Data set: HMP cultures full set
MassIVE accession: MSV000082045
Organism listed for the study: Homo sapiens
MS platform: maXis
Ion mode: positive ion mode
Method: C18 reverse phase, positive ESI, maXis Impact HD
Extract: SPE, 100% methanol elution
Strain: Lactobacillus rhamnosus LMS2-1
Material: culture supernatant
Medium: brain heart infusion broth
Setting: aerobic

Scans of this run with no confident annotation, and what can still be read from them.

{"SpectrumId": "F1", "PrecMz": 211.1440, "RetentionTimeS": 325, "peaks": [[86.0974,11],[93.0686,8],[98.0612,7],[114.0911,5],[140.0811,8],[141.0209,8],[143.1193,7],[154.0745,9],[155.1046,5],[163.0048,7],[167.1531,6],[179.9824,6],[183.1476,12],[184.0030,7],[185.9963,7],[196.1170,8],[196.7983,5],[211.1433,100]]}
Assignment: Tentatively Cyclo(proline-leucine), CC(C)CC1NC(=O)C2CCCN2C1=O or a related isomer (C11H18N2O2, [M+H]+).

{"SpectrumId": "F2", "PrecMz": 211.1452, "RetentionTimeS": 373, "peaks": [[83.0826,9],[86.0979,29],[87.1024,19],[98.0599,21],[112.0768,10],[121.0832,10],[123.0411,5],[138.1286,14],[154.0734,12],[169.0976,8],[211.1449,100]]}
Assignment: Composition C11H19N2O2+; not identified further. A better scan would help confirm this.

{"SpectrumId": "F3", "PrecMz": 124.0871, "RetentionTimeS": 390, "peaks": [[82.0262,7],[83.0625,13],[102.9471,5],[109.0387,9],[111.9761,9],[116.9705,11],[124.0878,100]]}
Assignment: Ion formula probably C6H10N3+.

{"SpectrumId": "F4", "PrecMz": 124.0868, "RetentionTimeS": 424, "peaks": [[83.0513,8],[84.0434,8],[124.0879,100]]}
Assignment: Composition C6H10N3+; not identified further. A better scan would help confirm this.

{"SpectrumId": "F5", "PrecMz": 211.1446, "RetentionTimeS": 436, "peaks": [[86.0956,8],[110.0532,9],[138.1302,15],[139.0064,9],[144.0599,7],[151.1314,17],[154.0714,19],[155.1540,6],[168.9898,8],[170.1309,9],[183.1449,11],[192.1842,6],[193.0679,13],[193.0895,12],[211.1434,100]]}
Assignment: Ion formula probably C11H19N2O2+.

{"SpectrumId": "F6", "PrecMz": 537.5363, "RetentionTimeS": 447, "peaks": [[125.0239,2],[221.0977,2],[253.2617,3],[276.8363,2],[277.1054,2],[281.2939,24,"C18H37N2+"],[282.2803,100,"C18H36NO+"],[283.2837,25],[284.2840,3],[299.3050,51,"C18H39N2O+"],[300.3144,7],[310.3279,3],[537.5371,30,"precursor"]]}
Assignment: Tentatively N-[2-(hexadecanoylamino)ethyl]hexadecanamide, CCCCCCCCCCCCCCCC(=O)NCCNC(=O)CCCCCCCCCCCCCCC or a related isomer (C34H68N2O2, [M+H]+). Likely class: Fatty Acyls. Estimated probability 0.67.
Candidates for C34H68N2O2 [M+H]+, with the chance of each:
  67% N-[2-(hexadecanoylamino)ethyl]hexadecanamide, CCCCCCCCCCCCCCCC(=O)NCCNC(=O)CCCCCCCCCCCCCCC
  33% other

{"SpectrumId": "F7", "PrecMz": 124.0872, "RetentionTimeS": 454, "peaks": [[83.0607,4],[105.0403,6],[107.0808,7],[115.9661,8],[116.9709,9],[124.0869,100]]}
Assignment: Composition C6H10N3+; not identified further. A better scan would help confirm this.

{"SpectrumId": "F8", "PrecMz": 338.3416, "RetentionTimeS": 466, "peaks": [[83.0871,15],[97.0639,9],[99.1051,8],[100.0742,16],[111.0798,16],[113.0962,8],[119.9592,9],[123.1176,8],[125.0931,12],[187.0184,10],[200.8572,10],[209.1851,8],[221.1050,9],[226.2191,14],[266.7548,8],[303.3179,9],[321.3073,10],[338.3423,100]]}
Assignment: Ion formula probably C22H44NO+.

{"SpectrumId": "F9", "PrecMz": 124.0868, "RetentionTimeS": 488, "peaks": [[82.0660,2,"C5H8N+ (loss of CH2N2)"],[83.0533,2],[108.0678,2,"C6H8N2+•"],[124.0866,100,"precursor"]]}
Assignment: C6H10N3+; most likely C6H9N3 as [M+H]+. No structure assigned. Estimated probability 0.98.
Candidates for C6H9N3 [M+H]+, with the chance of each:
  43% benzene-1,3,5-triamine, Nc1cc(N)cc(N)c1
  9% 2-amino-4,6-dimethylpyrimidine, Cc1cc(C)nc(N)n1
  3% (3-methyl-1H-pyrrol-2-yl)methylidenehydrazine, Cc1cc[nH]c1C=NN
  45% other

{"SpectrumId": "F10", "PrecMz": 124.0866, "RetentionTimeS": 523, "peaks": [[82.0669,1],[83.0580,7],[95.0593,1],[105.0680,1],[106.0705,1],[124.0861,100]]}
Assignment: Composition C6H10N3+; not identified further.

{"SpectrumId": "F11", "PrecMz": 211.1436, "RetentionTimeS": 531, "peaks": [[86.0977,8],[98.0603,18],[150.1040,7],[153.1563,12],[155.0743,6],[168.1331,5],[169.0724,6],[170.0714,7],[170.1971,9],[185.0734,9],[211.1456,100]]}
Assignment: C11H19N2O2+; most likely C11H18N2O2 as [M+H]+. No structure assigned.

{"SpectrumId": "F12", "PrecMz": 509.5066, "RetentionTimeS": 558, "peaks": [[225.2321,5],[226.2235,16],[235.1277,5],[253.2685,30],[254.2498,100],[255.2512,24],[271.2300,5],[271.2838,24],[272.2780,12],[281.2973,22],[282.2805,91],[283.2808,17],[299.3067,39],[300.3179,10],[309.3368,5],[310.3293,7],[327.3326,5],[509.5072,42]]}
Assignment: Composition C32H65N2O2+; not identified further. A better scan would help confirm this.

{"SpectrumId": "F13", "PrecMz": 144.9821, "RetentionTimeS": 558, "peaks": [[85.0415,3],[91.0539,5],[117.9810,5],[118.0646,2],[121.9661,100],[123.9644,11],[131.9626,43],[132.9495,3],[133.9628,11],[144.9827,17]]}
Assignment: Reads as inorganic or metal-containing ion. Estimated probability 0.80.

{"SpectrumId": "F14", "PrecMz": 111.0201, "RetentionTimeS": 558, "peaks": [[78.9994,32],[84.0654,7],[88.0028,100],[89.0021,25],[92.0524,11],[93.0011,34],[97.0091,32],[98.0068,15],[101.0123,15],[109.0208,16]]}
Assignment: Composition C2H8O3P+; not identified further. A better scan would help confirm this. Much of the strong signal is not assigned to this ion.

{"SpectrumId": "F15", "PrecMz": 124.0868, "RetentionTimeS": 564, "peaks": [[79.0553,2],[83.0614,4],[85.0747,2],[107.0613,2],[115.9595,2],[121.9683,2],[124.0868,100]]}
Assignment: Composition C6H10N3+; not identified further.

{"SpectrumId": "F16", "PrecMz": 565.5646, "RetentionTimeS": 570, "peaks": [[81.0716,4],[90.9899,4],[281.2954,19,"C18H37N2+"],[282.2802,97,"C18H36NO+"],[283.2876,13],[284.2933,4],[299.3077,45,"C18H39N2O+"],[300.3075,6],[309.3289,26],[310.3117,100,"C20H40NO+"],[311.3157,30],[327.3355,43,"C20H43N2O+"],[328.3487,4],[367.1787,4],[401.0688,4],[461.0287,4],[563.3807,4],[565.5645,54,"precursor"]]}
Assignment: [M+H]+ of C36H72N2O2; probably N-[2-(hexadecanoylamino)ethyl]octadecanamide, CCCCCCCCCCCCCCCCCC(=O)NCCNC(=O)CCCCCCCCCCCCCCC or a near isomer. Estimated probability 0.72.
Candidates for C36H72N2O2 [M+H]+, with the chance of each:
  72% N-[2-(hexadecanoylamino)ethyl]octadecanamide, CCCCCCCCCCCCCCCCCC(=O)NCCNC(=O)CCCCCCCCCCCCCCC
  28% other

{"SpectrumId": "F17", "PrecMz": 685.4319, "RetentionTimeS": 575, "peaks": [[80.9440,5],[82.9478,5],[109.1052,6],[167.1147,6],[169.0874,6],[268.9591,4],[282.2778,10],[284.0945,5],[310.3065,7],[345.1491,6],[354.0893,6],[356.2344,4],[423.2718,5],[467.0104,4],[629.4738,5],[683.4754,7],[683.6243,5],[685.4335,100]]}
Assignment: Ion formula probably C42H63NaO4P+. A better scan would help confirm this.

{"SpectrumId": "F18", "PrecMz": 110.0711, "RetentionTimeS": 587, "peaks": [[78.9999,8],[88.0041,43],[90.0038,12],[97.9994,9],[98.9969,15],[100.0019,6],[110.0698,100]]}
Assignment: Ion formula probably C5H8N3+.

{"SpectrumId": "F19", "PrecMz": 593.6002, "RetentionTimeS": 587, "peaks": [[124.0851,3],[309.3231,25],[310.3114,100,"C20H40NO+"],[311.3164,21],[327.3006,2],[327.3422,26],[328.3479,9],[337.3562,2],[338.3114,2],[417.2509,2],[418.9819,2],[491.2740,3],[591.3147,3],[593.5982,27,"precursor"]]}
Assignment: Tentatively CCCCCCCCCCCCCCCCCC(=O)NCCNC(=O)CCCCCCCCCCCCCCCCC or a related isomer (C38H76N2O2, [M+H]+). Likely class: Fatty Acyls. A better scan would help confirm this. Estimated probability 0.61.
Candidates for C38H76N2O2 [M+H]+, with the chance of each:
  61% CCCCCCCCCCCCCCCCCC(=O)NCCNC(=O)CCCCCCCCCCCCCCCCC
  39% other

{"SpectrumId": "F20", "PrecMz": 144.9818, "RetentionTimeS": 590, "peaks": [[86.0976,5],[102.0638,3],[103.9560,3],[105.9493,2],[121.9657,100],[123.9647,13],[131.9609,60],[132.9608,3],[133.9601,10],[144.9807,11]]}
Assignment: Reads as inorganic or metal-containing ion. Estimated probability 0.80.

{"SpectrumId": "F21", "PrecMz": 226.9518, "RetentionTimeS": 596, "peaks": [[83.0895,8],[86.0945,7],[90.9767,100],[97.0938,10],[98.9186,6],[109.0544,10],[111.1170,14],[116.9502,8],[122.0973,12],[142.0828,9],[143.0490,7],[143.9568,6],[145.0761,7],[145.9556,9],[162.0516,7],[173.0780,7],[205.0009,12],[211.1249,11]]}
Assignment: Probably not a sample metabolite as such: salt cluster ion, C3H3O6Na4+. A better scan would help confirm this. Estimated probability 0.95.

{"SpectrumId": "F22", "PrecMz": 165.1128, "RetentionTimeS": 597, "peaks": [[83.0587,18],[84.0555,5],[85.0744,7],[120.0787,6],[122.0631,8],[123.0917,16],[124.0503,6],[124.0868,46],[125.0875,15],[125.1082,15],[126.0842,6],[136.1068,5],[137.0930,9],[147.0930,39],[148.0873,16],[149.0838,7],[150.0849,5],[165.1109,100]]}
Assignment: Losses from the precursor: NH3 to 148.0873. Low-mass fragments fit 123.0917 C7H11N2+.

{"SpectrumId": "F23", "PrecMz": 247.1678, "RetentionTimeS": 598, "peaks": [[107.9623,7],[123.0377,6],[124.0859,100,"C6H10N3+"],[125.0925,11],[148.0933,20],[161.1091,6],[165.1166,7],[188.0928,4,"C9H10N5+ (loss of C3H9N)"],[189.1153,11],[206.1399,14,"C10H16N5+ (loss of C2H3N)"],[218.1360,5]]}
Assignment: Composition C12H19N6+; not identified further. A better scan would help confirm this. Estimated probability 0.94.

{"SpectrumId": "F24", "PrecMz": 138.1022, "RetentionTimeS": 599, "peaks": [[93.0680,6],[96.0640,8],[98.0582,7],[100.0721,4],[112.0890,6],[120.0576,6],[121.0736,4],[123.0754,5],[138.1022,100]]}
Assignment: C7H12N3+; most likely C7H11N3 as [M+H]+. No structure assigned.

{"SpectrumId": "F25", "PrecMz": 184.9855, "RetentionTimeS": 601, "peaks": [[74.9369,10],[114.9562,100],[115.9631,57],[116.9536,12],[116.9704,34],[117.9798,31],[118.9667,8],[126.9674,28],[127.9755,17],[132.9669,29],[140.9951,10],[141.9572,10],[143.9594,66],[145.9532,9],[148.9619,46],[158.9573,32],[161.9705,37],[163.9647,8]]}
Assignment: Reads as inorganic or metal-containing ion. Estimated probability 0.80.

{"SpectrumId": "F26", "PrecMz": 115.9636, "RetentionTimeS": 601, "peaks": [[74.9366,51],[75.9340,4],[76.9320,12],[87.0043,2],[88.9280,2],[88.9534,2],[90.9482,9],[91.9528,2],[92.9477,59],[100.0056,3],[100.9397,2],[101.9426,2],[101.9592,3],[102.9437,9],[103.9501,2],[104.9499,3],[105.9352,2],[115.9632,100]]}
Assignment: Reads as inorganic or metal-containing ion. Estimated probability 0.80.

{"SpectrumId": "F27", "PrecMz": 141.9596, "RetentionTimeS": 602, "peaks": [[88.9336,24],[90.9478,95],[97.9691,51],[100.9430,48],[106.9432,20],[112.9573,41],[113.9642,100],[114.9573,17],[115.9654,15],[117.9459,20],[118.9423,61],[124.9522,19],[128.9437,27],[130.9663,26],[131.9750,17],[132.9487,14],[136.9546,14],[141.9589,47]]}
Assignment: Losses from the precursor: CO to 113.9642, CO2 to 97.9691.
